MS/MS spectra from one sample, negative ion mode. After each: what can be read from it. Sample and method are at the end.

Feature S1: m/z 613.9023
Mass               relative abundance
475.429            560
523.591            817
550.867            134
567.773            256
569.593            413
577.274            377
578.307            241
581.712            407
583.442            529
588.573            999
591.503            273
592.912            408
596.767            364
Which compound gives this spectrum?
Reads as inorganic or metal-containing ion. Confidence 0.65. Retention time: 568 s. Collision energy 35.

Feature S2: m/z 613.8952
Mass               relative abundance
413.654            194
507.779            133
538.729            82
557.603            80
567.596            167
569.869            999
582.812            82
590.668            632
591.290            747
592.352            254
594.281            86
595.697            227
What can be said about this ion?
Reads as inorganic or metal-containing ion. Confidence 0.65. Retention time: 573 s. Collision energy 35.

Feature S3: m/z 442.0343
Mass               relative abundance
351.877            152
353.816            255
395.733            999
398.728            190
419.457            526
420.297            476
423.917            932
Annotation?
Reads as inorganic or metal-containing ion. Confidence 0.65. Retention time: 592 s. Collision energy 35.

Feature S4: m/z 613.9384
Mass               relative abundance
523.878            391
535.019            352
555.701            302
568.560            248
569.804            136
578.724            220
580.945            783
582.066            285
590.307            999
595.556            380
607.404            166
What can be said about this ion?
Reads as inorganic or metal-containing ion. Confidence 0.65. Retention time: 604 s. Collision energy 35.

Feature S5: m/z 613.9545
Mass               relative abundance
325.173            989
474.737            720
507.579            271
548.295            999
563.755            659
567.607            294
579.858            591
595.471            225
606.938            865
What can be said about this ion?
Reads as inorganic or metal-containing ion. Confidence 0.65. The spectrum may be mixed. Retention time: 607 s. Collision energy 35.

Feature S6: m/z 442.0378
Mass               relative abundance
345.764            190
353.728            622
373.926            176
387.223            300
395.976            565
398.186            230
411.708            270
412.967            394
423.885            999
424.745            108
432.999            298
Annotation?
Reads as inorganic or metal-containing ion. Confidence 0.65. The spectrum may be mixed. Retention time: 617 s. Collision energy 35.

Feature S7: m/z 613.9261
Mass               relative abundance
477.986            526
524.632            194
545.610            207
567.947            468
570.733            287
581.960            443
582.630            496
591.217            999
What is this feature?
Reads as inorganic or metal-containing ion. Confidence 0.65. The spectrum may be mixed. Retention time: 619 s. Collision energy 35.

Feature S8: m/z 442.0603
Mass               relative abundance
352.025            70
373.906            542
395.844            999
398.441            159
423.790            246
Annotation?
Reads as inorganic or metal-containing ion. Confidence 0.65. The spectrum may be mixed. Retention time: 623 s. Collision energy 35.

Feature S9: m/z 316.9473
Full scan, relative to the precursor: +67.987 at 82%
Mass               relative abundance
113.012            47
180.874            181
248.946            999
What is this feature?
Reads as inorganic or metal-containing ion. Confidence 0.65. Retention time: 625 s. Collision energy 35.

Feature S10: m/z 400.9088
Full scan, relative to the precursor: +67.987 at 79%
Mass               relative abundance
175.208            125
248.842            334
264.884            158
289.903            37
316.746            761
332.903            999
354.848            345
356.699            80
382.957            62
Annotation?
Reads as inorganic or metal-containing ion. Confidence 0.65. Retention time: 643 s. Collision energy 35.

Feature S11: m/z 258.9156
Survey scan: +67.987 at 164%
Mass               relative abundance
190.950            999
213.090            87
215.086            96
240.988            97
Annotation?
Formula candidates: C9H5BrClO2- 0.44. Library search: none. Retention time: 647 s. Collision energy 35.

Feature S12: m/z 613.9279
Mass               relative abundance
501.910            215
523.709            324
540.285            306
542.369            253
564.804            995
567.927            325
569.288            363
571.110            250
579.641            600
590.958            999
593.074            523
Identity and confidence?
Reads as inorganic or metal-containing ion. Confidence 0.65. The spectrum may be mixed. Retention time: 670 s. Collision energy 35.

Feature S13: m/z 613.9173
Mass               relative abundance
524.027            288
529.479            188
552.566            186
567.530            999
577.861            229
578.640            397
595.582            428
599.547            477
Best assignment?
Reads as inorganic or metal-containing ion. Confidence 0.65. Retention time: 725 s. Collision energy 35.

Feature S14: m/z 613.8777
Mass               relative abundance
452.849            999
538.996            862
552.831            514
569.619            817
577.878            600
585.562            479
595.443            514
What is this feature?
Reads as inorganic or metal-containing ion. Confidence 0.65. The spectrum may be mixed. Retention time: 741 s. Collision energy 35.

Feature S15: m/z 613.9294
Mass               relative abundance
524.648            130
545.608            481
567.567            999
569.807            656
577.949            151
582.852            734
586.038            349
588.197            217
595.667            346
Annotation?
Reads as inorganic or metal-containing ion. Confidence 0.65. The spectrum may be mixed. Retention time: 754 s. Collision energy 35.

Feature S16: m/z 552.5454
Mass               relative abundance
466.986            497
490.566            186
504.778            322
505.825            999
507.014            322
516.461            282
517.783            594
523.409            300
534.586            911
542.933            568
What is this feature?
Reads as inorganic or metal-containing ion. Confidence 0.65. The spectrum may be mixed. Retention time: 760 s. Collision energy 35.

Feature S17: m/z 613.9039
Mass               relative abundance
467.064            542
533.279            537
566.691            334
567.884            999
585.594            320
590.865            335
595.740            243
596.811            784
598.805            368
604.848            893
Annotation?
Reads as inorganic or metal-containing ion. Confidence 0.65. The spectrum may be mixed. Retention time: 813 s. Collision energy 35.

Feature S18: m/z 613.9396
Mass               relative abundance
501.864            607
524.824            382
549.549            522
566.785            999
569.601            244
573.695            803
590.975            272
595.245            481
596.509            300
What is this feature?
Reads as inorganic or metal-containing ion. Confidence 0.65. The spectrum may be mixed. Retention time: 822 s. Collision energy 35.

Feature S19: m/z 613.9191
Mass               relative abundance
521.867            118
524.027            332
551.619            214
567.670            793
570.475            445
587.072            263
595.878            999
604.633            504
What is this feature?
Reads as inorganic or metal-containing ion. Confidence 0.65. Retention time: 846 s. Collision energy 35.

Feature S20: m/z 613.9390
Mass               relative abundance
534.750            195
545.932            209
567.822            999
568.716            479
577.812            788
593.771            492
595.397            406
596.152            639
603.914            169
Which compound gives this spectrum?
Reads as inorganic or metal-containing ion. Confidence 0.65. Retention time: 857 s. Collision energy 35.

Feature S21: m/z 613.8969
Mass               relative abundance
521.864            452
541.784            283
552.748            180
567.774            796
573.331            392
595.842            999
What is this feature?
Reads as inorganic or metal-containing ion. Confidence 0.65. The spectrum may be mixed. Retention time: 896 s. Collision energy 35.

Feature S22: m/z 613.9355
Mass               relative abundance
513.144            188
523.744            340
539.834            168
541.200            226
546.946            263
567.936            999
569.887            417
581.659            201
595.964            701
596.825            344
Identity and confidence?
Reads as inorganic or metal-containing ion. Confidence 0.65. The spectrum may be mixed. Retention time: 911 s. Collision energy 35.

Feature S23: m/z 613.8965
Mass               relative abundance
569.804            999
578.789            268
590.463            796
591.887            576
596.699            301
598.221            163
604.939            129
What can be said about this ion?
Reads as inorganic or metal-containing ion. Confidence 0.65. The spectrum may be mixed. Retention time: 972 s. Collision energy 35.

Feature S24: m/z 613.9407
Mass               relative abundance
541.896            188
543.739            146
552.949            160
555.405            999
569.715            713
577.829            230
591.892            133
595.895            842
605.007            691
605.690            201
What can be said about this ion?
Reads as inorganic or metal-containing ion. Confidence 0.65. Retention time: 975 s. Collision energy 35.

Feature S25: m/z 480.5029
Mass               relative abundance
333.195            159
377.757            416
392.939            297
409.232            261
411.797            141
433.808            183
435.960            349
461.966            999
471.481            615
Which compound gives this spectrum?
Reads as inorganic or metal-containing ion. Confidence 0.65. The spectrum may be mixed. Retention time: 984 s. Collision energy 35.

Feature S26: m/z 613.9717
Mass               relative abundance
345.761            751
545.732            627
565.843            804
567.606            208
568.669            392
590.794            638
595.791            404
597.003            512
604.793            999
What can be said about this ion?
Reads as inorganic or metal-containing ion. Confidence 0.65. The spectrum may be mixed. Retention time: 985 s. Collision energy 35.

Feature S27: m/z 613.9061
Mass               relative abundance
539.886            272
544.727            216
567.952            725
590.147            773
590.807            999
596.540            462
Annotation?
Reads as inorganic or metal-containing ion. Confidence 0.65. Retention time: 1034 s. Collision energy 35.

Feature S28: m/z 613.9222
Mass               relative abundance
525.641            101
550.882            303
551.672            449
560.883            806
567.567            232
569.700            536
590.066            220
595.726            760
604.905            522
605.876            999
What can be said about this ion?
Reads as inorganic or metal-containing ion. Confidence 0.65. The spectrum may be mixed. Retention time: 1036 s. Collision energy 35.

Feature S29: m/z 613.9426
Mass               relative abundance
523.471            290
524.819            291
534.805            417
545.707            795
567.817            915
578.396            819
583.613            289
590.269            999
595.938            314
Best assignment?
Reads as inorganic or metal-containing ion. Confidence 0.65. The spectrum may be mixed. Retention time: 1058 s. Collision energy 35.

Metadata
Mass spectrometer: LTQ-FT (Thermo Fisher Scientific)
Run details: blank injection
Project: LC-MS analysis of parsley
Repository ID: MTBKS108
